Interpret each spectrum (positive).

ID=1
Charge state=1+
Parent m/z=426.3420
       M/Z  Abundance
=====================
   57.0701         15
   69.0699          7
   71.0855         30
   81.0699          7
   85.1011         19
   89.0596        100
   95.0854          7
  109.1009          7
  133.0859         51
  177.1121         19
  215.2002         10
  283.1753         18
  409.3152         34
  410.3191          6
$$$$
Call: Neutral losses: NH3 to 409.3152. Assigned ions: 133.0859 C6H13O3+, 89.0596 C4H9O2+. [M+NH4]+ of C21H44O7; best candidate, uncertain: CCCCCCCCCOCCOCCOCCOCCOCCOCCO. Likely class: Organooxygen compounds. Estimated probability 0.61. Elutes at 6.1 min.
Possible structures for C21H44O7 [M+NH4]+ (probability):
  CCCCCCCCCOCCOCCOCCOCCOCCOCCO (61%)
  none of these (39%)

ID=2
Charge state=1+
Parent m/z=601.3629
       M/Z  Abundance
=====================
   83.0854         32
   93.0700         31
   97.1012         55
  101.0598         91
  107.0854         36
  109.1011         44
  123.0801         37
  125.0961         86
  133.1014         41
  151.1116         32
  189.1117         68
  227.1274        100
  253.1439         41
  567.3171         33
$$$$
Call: Small ions: 151.1116 C10H15O+, 133.1014 C10H13+, 123.0801 C8H11O+, 109.1011 C8H13+, 107.0854 C8H11+, 101.0598 C5H9O2+, 97.1012 C7H13+, 83.0854 C6H11+. Formula candidates: C37H49N2O5+, score 0.32. Elutes at 6.1 min.

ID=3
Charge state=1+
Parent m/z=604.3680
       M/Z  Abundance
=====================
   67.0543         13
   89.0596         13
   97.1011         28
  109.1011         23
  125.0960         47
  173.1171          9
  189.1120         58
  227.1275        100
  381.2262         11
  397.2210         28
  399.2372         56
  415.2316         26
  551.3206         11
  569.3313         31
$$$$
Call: Neutral losses: H2O + NH3 to 569.3313. Assigned ions: 569.3313 C30H49O10+, 399.2372 C21H35O7+, 227.1275 C12H19O4+, 189.1120 C9H17O4+. Best ion formula, uncertain: C30H54NO11+. Elutes at 6.1 min.

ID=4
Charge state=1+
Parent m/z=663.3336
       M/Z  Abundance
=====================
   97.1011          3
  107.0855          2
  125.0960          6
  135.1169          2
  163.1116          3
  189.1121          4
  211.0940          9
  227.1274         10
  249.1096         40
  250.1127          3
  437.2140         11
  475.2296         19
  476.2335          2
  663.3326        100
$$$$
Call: C33H52NaO12+; most likely C33H52O12 as [M+Na]+. No structure assigned. This ion alone may not settle the call. Estimated probability 0.74. Elutes at 6.2 min.

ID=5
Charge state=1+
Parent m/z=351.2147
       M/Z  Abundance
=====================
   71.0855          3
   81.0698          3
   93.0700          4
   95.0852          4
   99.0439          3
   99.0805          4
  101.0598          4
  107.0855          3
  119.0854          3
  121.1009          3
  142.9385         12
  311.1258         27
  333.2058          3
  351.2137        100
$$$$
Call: Fragments: 99.0805 C6H11O+, 95.0852 C7H11+. C18H32NaO5+; most likely C18H32O5 as [M+Na]+. No structure assigned. Elutes at 6.2 min.

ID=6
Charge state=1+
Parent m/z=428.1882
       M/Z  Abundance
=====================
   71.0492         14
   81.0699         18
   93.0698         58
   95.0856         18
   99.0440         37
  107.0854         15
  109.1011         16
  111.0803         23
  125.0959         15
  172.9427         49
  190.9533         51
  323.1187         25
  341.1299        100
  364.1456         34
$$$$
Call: Small ions: 111.0803 C7H11O+, 109.1011 C8H13+, 107.0854 C8H11+, 99.0440 C5H7O2+, 95.0856 C7H11+, 93.0698 C7H9+, 81.0699 C6H9+, 71.0492 C4H7O+. Elutes at 6.1 min.

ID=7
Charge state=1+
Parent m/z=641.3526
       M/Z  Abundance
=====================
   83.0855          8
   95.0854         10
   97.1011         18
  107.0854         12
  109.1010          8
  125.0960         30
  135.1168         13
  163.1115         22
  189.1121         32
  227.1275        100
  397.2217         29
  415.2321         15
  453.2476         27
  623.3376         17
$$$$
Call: Best ion formula, uncertain: C31H54NaO12+. This ion alone may not settle the call. Estimated probability 0.58. Elutes at 6.2 min.

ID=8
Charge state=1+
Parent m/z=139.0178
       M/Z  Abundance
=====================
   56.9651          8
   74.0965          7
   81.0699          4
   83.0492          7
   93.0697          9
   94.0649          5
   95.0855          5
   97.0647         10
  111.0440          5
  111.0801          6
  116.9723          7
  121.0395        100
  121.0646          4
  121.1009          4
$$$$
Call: No confident match or formula. Elutes at 6.1 min.

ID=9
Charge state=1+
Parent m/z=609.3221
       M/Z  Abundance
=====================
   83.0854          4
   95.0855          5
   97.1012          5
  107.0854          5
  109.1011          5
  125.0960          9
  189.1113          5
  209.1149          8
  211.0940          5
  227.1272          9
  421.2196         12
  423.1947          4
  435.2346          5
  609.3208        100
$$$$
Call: C30H50NaO11+; most likely C30H50O11 as [M+Na]+. No structure assigned. This ion alone may not settle the call. Estimated probability 0.84. Elutes at 6.0 min.

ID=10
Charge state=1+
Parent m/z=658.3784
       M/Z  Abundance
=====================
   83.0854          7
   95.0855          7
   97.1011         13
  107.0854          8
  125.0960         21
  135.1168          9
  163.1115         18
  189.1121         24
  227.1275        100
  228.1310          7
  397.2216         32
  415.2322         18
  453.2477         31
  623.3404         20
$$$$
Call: Neutral losses: H2O + NH3 to 623.3404. Best ion formula, uncertain: C33H56NO12+. This ion alone may not settle the call. Estimated probability 0.70. Elutes at 6.2 min.

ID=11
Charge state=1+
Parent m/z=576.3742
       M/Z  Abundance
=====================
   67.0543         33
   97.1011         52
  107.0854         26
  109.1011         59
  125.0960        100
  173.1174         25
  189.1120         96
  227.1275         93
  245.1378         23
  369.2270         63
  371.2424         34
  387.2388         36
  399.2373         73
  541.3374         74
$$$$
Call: Neutral losses: H2O + NH3 to 541.3374. Fragment formulas: 541.3374 C29H49O9+, 399.2373 C21H35O7+, 369.2270 C20H33O6+, 227.1275 C12H19O4+, 189.1120 C9H17O4+, 109.1011 C8H13+. Best ion formula, uncertain: C29H54NO10+. Elutes at 6.1 min.

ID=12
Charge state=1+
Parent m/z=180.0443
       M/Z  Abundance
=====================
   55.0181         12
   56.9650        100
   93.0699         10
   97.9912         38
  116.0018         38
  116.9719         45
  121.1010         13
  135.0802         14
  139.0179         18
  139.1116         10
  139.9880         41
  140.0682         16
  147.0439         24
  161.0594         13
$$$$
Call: Small ions: 55.0181 C3H3O+. Elutes at 6.1 min.

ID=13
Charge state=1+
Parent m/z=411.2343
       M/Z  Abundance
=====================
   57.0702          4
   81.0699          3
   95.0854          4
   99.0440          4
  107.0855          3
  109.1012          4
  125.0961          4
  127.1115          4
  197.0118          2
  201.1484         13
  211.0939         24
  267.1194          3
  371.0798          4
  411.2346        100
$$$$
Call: Best ion formula, uncertain: C20H36NaO7+. Elutes at 6.0 min.

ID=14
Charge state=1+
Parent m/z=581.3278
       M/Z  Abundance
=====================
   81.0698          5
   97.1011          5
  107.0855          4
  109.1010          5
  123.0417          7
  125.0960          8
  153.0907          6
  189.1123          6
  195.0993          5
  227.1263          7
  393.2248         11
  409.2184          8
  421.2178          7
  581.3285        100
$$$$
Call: Best ion formula, uncertain: C29H50NaO10+. Elutes at 6.0 min.

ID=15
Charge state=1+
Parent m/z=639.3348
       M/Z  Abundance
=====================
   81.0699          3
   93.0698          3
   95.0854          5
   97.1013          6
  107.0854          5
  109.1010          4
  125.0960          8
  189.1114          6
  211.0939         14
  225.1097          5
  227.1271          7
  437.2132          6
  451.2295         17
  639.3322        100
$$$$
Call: Main product ions: 451.2295 C22H36NaO8+, 211.0939 C9H16NaO4+. Best ion formula, uncertain: C31H52NaO12+. Elutes at 6.0 min.

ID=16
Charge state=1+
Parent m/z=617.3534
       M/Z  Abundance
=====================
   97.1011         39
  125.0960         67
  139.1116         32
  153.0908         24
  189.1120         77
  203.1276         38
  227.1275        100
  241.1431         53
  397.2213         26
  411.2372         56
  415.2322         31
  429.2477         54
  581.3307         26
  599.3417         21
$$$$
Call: Neutral losses: H2O to 599.3417, 2 H2O to 581.3307. Assigned ions: 411.2372 C22H35O7+, 227.1275 C12H19O4+, 189.1120 C9H17O4+. Best ion formula, uncertain: C31H53O12+. Elutes at 6.0 min.

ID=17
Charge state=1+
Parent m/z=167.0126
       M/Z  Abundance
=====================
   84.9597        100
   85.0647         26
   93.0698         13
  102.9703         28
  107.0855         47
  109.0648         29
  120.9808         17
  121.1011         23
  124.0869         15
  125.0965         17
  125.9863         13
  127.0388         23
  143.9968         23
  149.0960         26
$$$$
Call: Likely calcium adduct ion: CaC5H7N2O2+. Estimated probability 0.54. Elutes at 6.1 min.

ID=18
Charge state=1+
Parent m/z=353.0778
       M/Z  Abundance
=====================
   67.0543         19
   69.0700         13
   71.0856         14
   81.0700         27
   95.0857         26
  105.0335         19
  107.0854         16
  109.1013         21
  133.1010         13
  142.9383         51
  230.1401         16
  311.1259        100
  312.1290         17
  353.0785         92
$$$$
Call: C18H18KO5+; most likely C18H18O5 as [M+K]+. No structure assigned. This scan alone may not settle the call. Estimated probability 0.72. Elutes at 6.0 min.

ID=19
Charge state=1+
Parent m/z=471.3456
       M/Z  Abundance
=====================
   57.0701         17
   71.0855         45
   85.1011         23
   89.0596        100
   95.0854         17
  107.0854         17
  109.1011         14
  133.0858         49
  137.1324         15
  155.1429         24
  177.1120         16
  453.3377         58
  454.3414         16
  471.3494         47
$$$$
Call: Fragment formulas: 453.3377 C30H45O3+, 71.0855 C5H11+. Best ion formula, uncertain: C30H47O4+. Estimated probability 0.56. Elutes at 6.1 min.

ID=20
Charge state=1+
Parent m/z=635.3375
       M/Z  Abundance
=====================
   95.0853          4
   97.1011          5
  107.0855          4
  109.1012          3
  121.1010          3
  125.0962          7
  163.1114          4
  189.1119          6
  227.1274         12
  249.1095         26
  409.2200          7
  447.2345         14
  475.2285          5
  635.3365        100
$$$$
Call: Best ion formula, uncertain: C32H52NaO11+. This ion alone may not settle the call. Estimated probability 0.71. Elutes at 6.1 min.

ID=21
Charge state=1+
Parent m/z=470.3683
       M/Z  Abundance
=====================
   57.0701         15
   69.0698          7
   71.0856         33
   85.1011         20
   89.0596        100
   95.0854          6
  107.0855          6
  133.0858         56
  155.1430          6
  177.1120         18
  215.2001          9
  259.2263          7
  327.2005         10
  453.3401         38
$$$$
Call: Assigned ions: 453.3401 C23H49O8+, 133.0858 C6H13O3+, 89.0596 C4H9O2+. [M+NH4]+ of C23H48O8; a weak lead is CCCCCCCCCOCCOCCOCCOCCOCCOCCOCCO or something close to it. Likely class: Organooxygen compounds. Estimated probability 0.52. Elutes at 6.1 min.
Possible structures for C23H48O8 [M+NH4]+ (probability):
  CCCCCCCCCOCCOCCOCCOCCOCCOCCOCCO (39%)
  none of these (61%)

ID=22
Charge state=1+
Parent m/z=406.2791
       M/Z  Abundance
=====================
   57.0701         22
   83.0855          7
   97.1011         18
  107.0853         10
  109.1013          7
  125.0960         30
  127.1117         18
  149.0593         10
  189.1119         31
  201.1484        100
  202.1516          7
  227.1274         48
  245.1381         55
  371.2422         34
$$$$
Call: Neutral losses: H2O + NH3 to 371.2422. Fragments: 371.2422 C20H35O6+, 245.1381 C12H21O5+, 201.1484 C11H21O3+, 189.1119 C9H17O4+. Best ion formula, uncertain: C20H40NO7+. Elutes at 6.0 min.

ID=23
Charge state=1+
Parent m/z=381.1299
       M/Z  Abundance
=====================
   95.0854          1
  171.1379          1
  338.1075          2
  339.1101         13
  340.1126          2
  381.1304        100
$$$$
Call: Ion formula C20H22NaO6+; adduct and structure open. This ion alone may not settle the call. Elutes at 6.0 min.

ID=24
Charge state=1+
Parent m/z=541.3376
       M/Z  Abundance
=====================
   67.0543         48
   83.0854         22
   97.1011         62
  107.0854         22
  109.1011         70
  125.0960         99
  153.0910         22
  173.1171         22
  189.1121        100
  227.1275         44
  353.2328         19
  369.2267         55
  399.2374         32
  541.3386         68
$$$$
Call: Best ion formula, uncertain: C29H49O9+. This scan alone may not settle the call. Estimated probability 0.74. Elutes at 6.1 min.

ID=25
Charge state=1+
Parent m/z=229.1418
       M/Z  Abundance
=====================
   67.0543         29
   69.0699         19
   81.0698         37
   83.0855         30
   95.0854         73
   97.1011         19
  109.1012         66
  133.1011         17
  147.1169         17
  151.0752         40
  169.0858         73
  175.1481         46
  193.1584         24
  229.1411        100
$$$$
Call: Best ion formula, uncertain: C10H22NaO4+. This spectrum alone may not be enough to confirm it. Estimated probability 0.52. Elutes at 6.0 min.

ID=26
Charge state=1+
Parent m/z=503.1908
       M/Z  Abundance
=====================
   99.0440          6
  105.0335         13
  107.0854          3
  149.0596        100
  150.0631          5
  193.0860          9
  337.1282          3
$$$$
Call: C26H31O10+; most likely C26H30O10 as [M+H]+. No structure assigned. Estimated probability 0.80. Elutes at 6.2 min.
Possible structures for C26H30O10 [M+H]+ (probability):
  O=C(CCC(=O)OCCOCCOC(=O)c1ccccc1)OCCOCCOC(=O)c1ccccc1 (in silico) (16%)
  none of these (84%)

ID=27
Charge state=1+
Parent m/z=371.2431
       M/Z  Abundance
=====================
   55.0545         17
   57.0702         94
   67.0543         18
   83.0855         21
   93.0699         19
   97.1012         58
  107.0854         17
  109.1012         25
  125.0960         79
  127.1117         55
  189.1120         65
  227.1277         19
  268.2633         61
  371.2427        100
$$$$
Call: Fragment formulas: 189.1120 C9H17O4+, 97.1012 C7H13+, 57.0702 C4H9+. Best ion formula, uncertain: C20H35O6+. Estimated probability 0.88. Elutes at 6.0 min.

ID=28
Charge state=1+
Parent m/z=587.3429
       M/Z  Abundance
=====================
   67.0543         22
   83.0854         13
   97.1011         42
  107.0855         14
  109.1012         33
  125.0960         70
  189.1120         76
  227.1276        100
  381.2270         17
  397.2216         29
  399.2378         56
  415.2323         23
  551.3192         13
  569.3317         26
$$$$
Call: Neutral losses: H2O to 569.3317. Main product ions: 399.2378 C21H35O7+, 227.1276 C12H19O4+, 189.1120 C9H17O4+. Best ion formula, uncertain: C30H51O11+. Elutes at 6.1 min.

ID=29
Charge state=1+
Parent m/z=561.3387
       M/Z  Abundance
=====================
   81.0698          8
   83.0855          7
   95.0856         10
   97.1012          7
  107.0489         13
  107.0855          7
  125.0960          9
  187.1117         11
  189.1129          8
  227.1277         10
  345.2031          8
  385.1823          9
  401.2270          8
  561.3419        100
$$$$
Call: C30H50NaO8+; most likely C30H50O8 as [M+Na]+. No structure assigned. This scan alone may not settle the call. Estimated probability 0.83. Elutes at 6.1 min.

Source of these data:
Source given for the study: built environment
Acquired on: Q Exactive
Surface location: water_fountain
Setting: research building
Method: C18 positive ESI Q Exactive Plus
Extract: 50% ethanol
Material: metal surface swab
Data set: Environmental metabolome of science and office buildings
Tags: built environment
